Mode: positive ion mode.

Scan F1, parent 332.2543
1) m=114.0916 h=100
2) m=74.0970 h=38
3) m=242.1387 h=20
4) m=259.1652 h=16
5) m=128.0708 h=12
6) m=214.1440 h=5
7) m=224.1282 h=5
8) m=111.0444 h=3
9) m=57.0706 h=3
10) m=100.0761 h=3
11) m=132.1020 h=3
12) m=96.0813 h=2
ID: Tentative composition C16H34N3O4+. RT 2.3 min.
Fragment ions: 74.0970 C4H12N+ | 114.0916 C6H12NO+ | 128.0708 C6H10NO2+ | 214.1440 C11H20NO3+ (loss of C5H14N2O) | 259.1652 C12H23N2O4+ (loss of C4H11N)

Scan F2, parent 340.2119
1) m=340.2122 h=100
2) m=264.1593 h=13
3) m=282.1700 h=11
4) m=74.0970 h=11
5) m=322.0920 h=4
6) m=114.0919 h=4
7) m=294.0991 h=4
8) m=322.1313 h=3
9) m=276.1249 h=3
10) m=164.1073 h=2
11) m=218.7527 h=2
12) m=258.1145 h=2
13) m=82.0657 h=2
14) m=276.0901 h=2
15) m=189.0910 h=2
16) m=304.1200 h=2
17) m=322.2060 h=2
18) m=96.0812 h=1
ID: Tentative composition C18H30NO5+. RT 2.3 min.
Fragment ions: 74.0970 C4H12N+ | 82.0657 C5H8N+ | 96.0812 C6H10N+ | 114.0919 C6H12NO+ | 164.1073 C10H14NO+ (loss of C8H16O4) | 264.1593 C15H22NO3+ (loss of C3H8O2) | 282.1700 C15H24NO4+ (loss of C3H6O) | 340.2122 C18H30NO5+ (precursor)

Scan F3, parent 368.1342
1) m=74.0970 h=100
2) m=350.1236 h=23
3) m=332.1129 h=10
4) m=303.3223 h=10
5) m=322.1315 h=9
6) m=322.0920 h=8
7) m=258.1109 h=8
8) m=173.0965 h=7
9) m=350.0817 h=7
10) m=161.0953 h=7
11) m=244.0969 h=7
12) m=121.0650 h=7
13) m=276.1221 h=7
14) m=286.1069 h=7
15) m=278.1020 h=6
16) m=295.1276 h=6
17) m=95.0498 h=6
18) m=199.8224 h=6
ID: Tentative composition C17H22NO8+. RT 2.3 min.
Fragment ions: 74.0970 C4H12N+ | 95.0498 C6H7O+ | 121.0650 C8H9O+ | 173.0965 C12H13O+ (loss of C5H9NO7) | 244.0969 C14H14NO3+ (loss of C3H8O5) | 332.1129 C17H18NO6+ (loss of 2 H2O) | 350.1236 C17H20NO7+ (loss of H2O)

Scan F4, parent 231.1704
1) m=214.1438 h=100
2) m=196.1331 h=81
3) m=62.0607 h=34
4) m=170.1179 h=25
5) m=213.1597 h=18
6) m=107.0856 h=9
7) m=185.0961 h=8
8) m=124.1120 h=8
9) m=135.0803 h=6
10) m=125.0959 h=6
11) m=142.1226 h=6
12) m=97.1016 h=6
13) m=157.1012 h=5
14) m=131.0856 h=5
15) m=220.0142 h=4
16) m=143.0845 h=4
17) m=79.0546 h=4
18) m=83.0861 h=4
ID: Tentatively N'-(2-hydroxyethyl)nonanediamide, NC(=O)CCCCCCCC(=O)NCCO (C11H22N2O3, [M+H]+). RT 2.3 min.
Ranked candidates for C11H22N2O3 [M+H]+: 0.51 N'-(2-hydroxyethyl)nonanediamide, NC(=O)CCCCCCCC(=O)NCCO | 0.49 other
Fragment ions: 62.0607 C2H8NO+ (loss of C9H15NO2) | 79.0546 C6H7+ (loss of C5H16N2O3) | 83.0861 C6H11+ (loss of C5H12N2O3) | 97.1016 C7H13+ (loss of C4H10N2O3) | 107.0856 C8H11+ (loss of C3H12N2O3) | 124.1120 C8H14N+ (loss of C3H9NO3) | 125.0959 C8H13O+ (loss of C3H10N2O2) | 131.0856 C10H11+ (loss of CH12N2O3) | 135.0803 C9H11O+ (loss of C2H12N2O2) | 142.1226 C8H16NO+ (loss of C3H7NO2) | 170.1179 C9H16NO2+ (loss of C2H7NO) | 196.1331 C11H18NO2+ (loss of H2O + NH3) | 213.1597 C11H21N2O2+ (loss of H2O) | 214.1438 C11H20NO3+ (loss of NH3)

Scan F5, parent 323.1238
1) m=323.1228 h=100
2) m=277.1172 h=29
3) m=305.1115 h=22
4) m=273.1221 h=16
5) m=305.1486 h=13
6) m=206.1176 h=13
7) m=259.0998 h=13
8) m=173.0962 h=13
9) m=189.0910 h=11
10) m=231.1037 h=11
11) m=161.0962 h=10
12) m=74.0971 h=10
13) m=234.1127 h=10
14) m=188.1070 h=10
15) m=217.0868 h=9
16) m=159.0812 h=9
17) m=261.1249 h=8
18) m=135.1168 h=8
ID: Tentative composition C15H19N2O6+. This scan alone may not settle the call. RT 2.3 min.
Fragment ions: 74.0971 C4H12N+ | 135.1168 C10H15+ (loss of C5H4N2O6) | 159.0812 C11H11O+ (loss of C4H8N2O5) | 161.0962 C11H13O+ (loss of C4H6N2O5) | 173.0962 C12H13O+ (loss of C3H6N2O5) | 188.1070 C12H14NO+ (loss of C3H5NO5) | 189.0910 C12H13O2+ (loss of C3H6N2O4) | 206.1176 C12H16NO2+ (loss of C3H3NO4) | 217.0868 C13H13O3+ (loss of C2H6N2O3) | 234.1127 C13H16NO3+ (loss of C2H3NO3) | 261.1249 C14H17N2O3+ (loss of CH2O3) | 323.1228 C15H19N2O6+ (precursor)

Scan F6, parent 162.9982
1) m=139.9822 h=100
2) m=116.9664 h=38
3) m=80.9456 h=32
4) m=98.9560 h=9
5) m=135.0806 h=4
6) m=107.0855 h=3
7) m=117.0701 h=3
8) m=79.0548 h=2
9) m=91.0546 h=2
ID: Reads as inorganic or metal-containing ion. RT 2.3 min.

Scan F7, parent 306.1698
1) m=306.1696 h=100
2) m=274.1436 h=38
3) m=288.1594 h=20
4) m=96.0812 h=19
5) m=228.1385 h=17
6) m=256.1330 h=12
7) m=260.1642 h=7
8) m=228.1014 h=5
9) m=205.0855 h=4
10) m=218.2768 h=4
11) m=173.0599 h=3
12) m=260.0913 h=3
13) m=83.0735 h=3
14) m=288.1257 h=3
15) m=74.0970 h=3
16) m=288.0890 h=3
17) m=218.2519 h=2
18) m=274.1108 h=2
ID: Ion C17H24NO4+, likely [M+H]+ of C17H23NO4; structure open. RT 2.4 min.
Fragment ions: 74.0970 C4H12N+ | 96.0812 C6H10N+ | 173.0599 C11H9O2+ (loss of C6H15NO2) | 228.1385 C15H18NO+ (loss of C2H6O3) | 256.1330 C16H18NO2+ (loss of CH6O2) | 260.1642 C16H22NO2+ (loss of CH2O2) | 274.1436 C16H20NO3+ (loss of CH4O) | 288.1594 C17H22NO3+ (loss of H2O) | 306.1696 C17H24NO4+ (precursor)

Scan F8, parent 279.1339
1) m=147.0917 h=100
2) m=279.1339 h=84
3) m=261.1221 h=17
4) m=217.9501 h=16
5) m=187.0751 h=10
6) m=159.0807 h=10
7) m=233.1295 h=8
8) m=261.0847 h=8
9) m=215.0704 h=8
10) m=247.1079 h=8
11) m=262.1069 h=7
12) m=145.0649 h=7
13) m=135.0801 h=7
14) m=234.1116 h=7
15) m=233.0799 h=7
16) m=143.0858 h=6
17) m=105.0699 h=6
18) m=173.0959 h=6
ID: Ion C14H19N2O4+, likely [M+H]+ of C14H18N2O4; structure open. Class: Nucleoside and nucleotide analogues. RT 2.1 min.
Ranked candidates for C14H18N2O4 [M+H]+: 0.49 alpha-ribazole, Cc1cc2ncn(C3OC(CO)C(O)C3O)c2cc1C | 0.51 other
Fragment ions: 105.0699 C8H9+ (loss of C6H10N2O4) | 135.0801 C9H11O+ (loss of C5H8N2O3) | 143.0858 C11H11+ (loss of C3H8N2O4) | 145.0649 C10H9O+ (loss of C4H10N2O3) | 147.0917 C9H11N2+ (loss of C5H8O4) | 159.0807 C11H11O+ (loss of C3H8N2O3) | 173.0959 C12H13O+ (loss of C2H6N2O3) | 187.0751 C12H11O2+ (loss of C2H8N2O2) | 215.0704 C13H11O3+ (loss of CH8N2O) | 233.1295 C13H17N2O2+ (loss of CH2O2) | 247.1079 C13H15N2O3+ (loss of CH4O) | 279.1339 C14H19N2O4+ (precursor)

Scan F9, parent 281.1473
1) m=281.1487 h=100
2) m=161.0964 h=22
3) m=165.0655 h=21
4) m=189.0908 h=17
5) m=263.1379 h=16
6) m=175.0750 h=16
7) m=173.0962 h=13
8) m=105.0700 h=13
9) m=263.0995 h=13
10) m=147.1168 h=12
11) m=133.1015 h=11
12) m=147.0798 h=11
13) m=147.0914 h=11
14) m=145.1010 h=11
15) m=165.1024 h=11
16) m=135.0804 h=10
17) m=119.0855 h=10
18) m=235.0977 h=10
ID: Ion C12H22N2NaO4+, likely [M+Na]+ of C12H22N2O4; structure open. Another ion of the same compound would help confirm this. RT 2.4 min.
Fragment ions: 105.0700 C8H9+ (loss of C4H13N2NaO4) | 119.0855 C9H11+ (loss of C3H11N2NaO4) | 133.1015 C10H13+ (loss of C2H9N2NaO4) | 135.0804 C9H11O+ (loss of C3H11N2NaO3) | 145.1010 C11H13+ (loss of CH9N2NaO4) | 147.0914 C9H11N2+ (loss of C3H11NaO4) | 147.1168 C11H15+ (loss of CH7N2NaO4) | 161.0964 C11H13O+ (loss of CH9N2NaO3) | 165.1024 C9H13N2O+ (loss of C3H9NaO3) | 175.0750 C11H11O2+ (loss of CH11N2NaO2) | 189.0908 C12H13O2+ (loss of H9N2NaO2) | 263.1379 C12H20N2NaO3+ (loss of H2O) | 281.1487 C12H22N2NaO4+ (precursor)

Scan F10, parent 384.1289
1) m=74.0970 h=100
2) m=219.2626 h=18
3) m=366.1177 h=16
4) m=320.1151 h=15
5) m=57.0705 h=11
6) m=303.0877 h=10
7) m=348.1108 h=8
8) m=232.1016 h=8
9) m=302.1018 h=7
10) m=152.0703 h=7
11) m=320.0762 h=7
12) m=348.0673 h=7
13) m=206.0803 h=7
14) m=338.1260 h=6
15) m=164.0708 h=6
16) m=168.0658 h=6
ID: Tentative composition C17H22NO9+. This scan alone may not settle the call. RT 2.2 min.
Fragment ions: 57.0705 C4H9+ | 74.0970 C4H12N+ | 152.0703 C8H10NO2+ | 164.0708 C9H10NO2+ | 168.0658 C8H10NO3+ | 303.0877 C16H15O6+ (loss of CH7NO3)

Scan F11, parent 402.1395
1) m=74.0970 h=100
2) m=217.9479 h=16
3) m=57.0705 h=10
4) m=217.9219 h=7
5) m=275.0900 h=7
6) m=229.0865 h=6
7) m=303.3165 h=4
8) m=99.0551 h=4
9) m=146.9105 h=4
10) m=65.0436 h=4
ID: Tentative composition C17H24NO10+. Another ion of the same compound would help confirm this. RT 2.4 min.
Fragment ions: 57.0705 C4H9+ | 74.0970 C4H12N+ | 229.0865 C14H13O3+ (loss of C3H11NO7)

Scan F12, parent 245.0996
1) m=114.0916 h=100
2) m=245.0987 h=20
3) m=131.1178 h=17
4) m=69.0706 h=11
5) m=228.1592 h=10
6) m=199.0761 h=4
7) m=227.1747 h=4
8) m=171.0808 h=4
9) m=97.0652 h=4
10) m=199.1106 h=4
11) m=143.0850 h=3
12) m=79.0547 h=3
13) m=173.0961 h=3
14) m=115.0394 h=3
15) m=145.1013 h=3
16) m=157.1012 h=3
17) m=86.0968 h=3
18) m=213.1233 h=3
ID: Tentative composition C9H18NaO6+. Another ion of the same compound would help confirm this. Much of the strong signal is not assigned to this ion. RT 2.1 min.

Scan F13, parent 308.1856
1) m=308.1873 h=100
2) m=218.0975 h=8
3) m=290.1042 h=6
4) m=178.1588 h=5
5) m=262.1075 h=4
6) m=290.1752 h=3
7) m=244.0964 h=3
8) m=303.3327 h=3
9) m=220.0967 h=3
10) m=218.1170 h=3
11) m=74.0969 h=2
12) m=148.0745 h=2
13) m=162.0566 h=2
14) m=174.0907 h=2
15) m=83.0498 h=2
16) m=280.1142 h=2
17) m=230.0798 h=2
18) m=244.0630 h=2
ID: Tentative composition C17H26NO4+. This scan alone may not settle the call. RT 2.1 min.

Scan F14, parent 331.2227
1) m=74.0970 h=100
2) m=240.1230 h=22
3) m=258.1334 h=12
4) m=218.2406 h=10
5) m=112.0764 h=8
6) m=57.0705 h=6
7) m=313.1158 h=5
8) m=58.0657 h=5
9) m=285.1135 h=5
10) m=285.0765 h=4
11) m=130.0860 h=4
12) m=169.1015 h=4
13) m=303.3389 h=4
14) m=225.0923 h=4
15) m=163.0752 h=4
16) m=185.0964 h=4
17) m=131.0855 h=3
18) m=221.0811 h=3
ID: Tentative formulas, best first: C16H31N2O5+ (score 0.25, explains 45%). By mass alone: 112.0764 C6H10NO+, 74.0970 C4H12N+, 58.0657 C3H8N+. RT 2.3 min.

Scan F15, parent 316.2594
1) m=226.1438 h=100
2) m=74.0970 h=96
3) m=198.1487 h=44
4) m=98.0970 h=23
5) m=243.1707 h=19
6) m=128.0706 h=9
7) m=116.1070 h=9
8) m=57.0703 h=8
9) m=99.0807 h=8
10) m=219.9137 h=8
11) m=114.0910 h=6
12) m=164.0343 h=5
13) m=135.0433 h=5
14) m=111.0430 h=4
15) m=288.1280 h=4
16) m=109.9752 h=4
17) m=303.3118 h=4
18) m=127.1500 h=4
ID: By mass alone: 128.0706 C6H10NO2+, 116.1070 C6H14NO+, 99.0807 C6H11O+, 98.0970 C6H12N+, 74.0970 C4H12N+, 57.0703 C4H9+. RT 2.3 min.

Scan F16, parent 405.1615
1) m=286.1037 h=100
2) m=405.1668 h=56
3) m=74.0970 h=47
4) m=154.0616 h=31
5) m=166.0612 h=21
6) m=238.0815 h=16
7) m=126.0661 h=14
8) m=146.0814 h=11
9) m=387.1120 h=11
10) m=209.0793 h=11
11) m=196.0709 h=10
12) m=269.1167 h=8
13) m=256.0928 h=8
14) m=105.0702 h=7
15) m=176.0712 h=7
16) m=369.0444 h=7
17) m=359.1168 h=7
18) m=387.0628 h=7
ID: Tentative formulas, best first: C15H25N4O9+ (score 0.42, explains 62%). By mass alone: 166.0612 C7H8N3O2+, 154.0616 C6H8N3O2+, 146.0814 C6H12NO3+, 126.0661 C5H8N3O+, 105.0702 C8H9+, 74.0970 C4H12N+. RT 2.3 min.

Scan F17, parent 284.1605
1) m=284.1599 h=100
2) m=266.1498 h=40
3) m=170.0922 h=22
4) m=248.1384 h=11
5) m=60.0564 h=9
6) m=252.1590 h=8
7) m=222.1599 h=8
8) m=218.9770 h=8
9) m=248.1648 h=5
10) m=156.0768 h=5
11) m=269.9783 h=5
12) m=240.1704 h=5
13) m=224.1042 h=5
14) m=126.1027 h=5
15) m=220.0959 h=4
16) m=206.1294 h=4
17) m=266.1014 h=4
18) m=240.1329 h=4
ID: Tentative composition C13H22N3O4+. Another ion of the same compound would help confirm this. RT 2.3 min.
Fragment ions: 126.1027 C6H12N3+ (loss of C7H10O4) | 156.0768 C6H10N3O2+ (loss of C7H12O2) | 170.0922 C7H12N3O2+ (loss of C6H10O2) | 206.1294 C11H16N3O+ (loss of C2H6O3) | 222.1599 C12H20N3O+ (loss of CH2O3) | 224.1042 C10H14N3O3+ (loss of C3H8O) | 240.1704 C12H22N3O2+ (loss of CO2) | 266.1498 C13H20N3O3+ (loss of H2O) | 284.1599 C13H22N3O4+ (precursor)

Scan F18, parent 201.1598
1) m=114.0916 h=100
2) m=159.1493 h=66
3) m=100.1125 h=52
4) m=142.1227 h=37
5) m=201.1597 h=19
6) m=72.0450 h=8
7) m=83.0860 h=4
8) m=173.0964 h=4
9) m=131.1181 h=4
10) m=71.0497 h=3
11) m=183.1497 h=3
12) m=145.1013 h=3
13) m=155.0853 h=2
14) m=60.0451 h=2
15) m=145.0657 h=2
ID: Tentatively N,n'-diacetyl-1,6-diaminohexane, CC(=O)NCCCCCCNC(C)=O (C10H20N2O2, [M+H]+). Class: Carboxylic acids and derivatives. RT 2.4 min.
Ranked candidates for C10H20N2O2 [M+H]+: 0.58 N,n'-diacetyl-1,6-diaminohexane, CC(=O)NCCCCCCNC(C)=O | 0.42 other
Fragment ions: 72.0450 C3H6NO+ (loss of C7H15NO) | 83.0860 C6H11+ (loss of C4H10N2O2) | 100.1125 C6H14N+ (loss of C4H7NO2) | 114.0916 C6H12NO+ (loss of C4H9NO) | 142.1227 C8H16NO+ (loss of C2H5NO) | 159.1493 C8H19N2O+ (loss of C2H2O) | 201.1597 C10H21N2O2+ (precursor)

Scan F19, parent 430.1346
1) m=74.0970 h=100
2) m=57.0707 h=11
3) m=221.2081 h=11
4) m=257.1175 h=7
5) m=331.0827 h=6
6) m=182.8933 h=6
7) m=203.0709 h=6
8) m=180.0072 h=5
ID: Tentative composition C22H25ClN3O2S+. This scan alone may not settle the call. RT 2.1 min.
Fragment ions: 57.0707 C4H9+ | 74.0970 C4H12N+

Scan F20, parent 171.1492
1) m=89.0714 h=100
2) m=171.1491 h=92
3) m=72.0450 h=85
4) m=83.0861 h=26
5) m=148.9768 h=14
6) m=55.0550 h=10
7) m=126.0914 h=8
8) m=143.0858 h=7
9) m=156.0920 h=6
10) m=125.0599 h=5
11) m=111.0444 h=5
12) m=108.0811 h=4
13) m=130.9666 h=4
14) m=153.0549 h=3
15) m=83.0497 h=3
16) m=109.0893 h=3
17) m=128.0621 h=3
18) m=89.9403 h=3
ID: Ion C9H19N2O+, likely [M+H]+ of C9H18N2O; structure open. RT 2.2 min.
Ranked candidates for C9H18N2O [M+H]+: 0.14 3-Cyclohexyl-1,1-dimethylurea, CN(C)C(=O)NC1CCCCC1 | 0.86 other
Fragment ions: 55.0550 C4H7+ (loss of C5H12N2O) | 72.0450 C3H6NO+ (loss of C6H13N) | 83.0861 C6H11+ (loss of C3H8N2O) | 89.0714 C3H9N2O+ (loss of C6H10) | 108.0811 C7H10N+ (loss of C2H9NO) | 126.0914 C7H12NO+ (loss of C2H7N) | 171.1491 C9H19N2O+ (precursor)

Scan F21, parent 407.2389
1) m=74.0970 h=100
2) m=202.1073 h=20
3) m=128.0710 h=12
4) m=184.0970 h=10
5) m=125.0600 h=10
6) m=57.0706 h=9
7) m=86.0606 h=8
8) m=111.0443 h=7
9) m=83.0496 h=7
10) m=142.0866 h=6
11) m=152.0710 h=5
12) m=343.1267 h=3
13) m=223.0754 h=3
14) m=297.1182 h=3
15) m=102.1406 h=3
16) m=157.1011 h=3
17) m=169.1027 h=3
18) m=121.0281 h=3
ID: Tentative formulas, best first: C18H35N2O8+ (score 0.44, explains 65%). By mass alone: 152.0710 C8H10NO2+, 142.0866 C7H12NO2+, 128.0710 C6H10NO2+, 125.0600 C7H9O2+, 111.0443 C6H7O2+, 86.0606 C4H8NO+, 83.0496 C5H7O+, 74.0970 C4H12N+. RT 2.0 min.

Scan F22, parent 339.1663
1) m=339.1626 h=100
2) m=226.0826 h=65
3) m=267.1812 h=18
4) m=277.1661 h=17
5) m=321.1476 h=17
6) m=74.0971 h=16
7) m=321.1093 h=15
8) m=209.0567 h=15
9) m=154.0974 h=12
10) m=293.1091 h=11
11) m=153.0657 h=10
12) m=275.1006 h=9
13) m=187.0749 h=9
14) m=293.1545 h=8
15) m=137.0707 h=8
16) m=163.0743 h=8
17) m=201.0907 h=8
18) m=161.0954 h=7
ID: Tentative formulas, best first: C15H23N4O5+ (score 0.17, explains 52%). By mass alone: 74.0971 C4H12N+. RT 2.1 min.

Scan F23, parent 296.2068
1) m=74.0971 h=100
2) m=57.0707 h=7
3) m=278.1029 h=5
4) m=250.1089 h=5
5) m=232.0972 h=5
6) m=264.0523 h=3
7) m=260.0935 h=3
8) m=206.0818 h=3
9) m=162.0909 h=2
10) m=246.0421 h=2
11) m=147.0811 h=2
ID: Tentative formulas, best first: C13H30NO6+ (score 0.40, explains 33%). By mass alone: 74.0971 C4H12N+. RT 2.1 min.

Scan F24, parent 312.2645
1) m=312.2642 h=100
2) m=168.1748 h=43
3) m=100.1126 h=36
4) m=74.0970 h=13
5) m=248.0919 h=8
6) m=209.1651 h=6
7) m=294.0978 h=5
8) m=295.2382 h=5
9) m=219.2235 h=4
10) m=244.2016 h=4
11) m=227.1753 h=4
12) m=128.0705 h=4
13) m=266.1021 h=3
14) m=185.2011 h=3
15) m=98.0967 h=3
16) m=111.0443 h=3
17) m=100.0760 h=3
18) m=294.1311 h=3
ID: Tentative composition C17H34N3O2+. RT 2.1 min.
Fragment ions: 74.0970 C4H12N+ | 98.0967 C6H12N+ | 100.0760 C5H10NO+ | 100.1126 C6H14N+ | 111.0443 C6H7O2+ | 128.0705 C6H10NO2+ (loss of C11H24N2) | 168.1748 C11H22N+ (loss of C6H12N2O2) | 185.2011 C11H25N2+ (loss of C6H9NO2) | 209.1651 C12H21N2O+ (loss of C5H13NO) | 227.1753 C12H23N2O2+ (loss of C5H11N) | 244.2016 C12H26N3O2+ (loss of C5H8) | 295.2382 C17H31N2O2+ (loss of NH3) | 312.2642 C17H34N3O2+ (precursor)

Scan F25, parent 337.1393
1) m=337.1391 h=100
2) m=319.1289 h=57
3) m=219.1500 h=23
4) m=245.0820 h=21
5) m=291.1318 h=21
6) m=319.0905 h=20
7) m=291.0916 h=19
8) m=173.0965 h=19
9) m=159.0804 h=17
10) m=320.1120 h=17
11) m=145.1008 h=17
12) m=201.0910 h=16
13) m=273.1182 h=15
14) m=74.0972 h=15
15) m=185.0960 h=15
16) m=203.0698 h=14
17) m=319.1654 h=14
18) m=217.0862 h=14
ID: Ion C16H21N2O6+, likely [M+H]+ of C16H20N2O6; structure open. RT 2.0 min.
Fragment ions: 74.0972 C4H12N+ | 145.1008 C11H13+ (loss of C5H8N2O6) | 159.0804 C11H11O+ (loss of C5H10N2O5) | 173.0965 C12H13O+ (loss of C4H8N2O5) | 185.0960 C13H13O+ (loss of C3H8N2O5) | 201.0910 C13H13O2+ (loss of C3H8N2O4) | 217.0862 C13H13O3+ (loss of C3H8N2O3) | 219.1500 C13H19N2O+ (loss of C3H2O5) | 245.0820 C14H13O4+ (loss of C2H8N2O2) | 319.1289 C16H19N2O5+ (loss of H2O) | 337.1391 C16H21N2O6+ (precursor)

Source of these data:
Source given for the study: environmental samples
Mass spectrometer: Q Exactive HF
Preparation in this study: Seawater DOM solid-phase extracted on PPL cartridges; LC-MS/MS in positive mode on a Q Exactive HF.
Extract: PPL solid-phase extraction
Material: seawater dissolved organic matter
Method: LC-MS/MS positive mode, Q Exactive HF
Setting: incubation experiment E1
Title: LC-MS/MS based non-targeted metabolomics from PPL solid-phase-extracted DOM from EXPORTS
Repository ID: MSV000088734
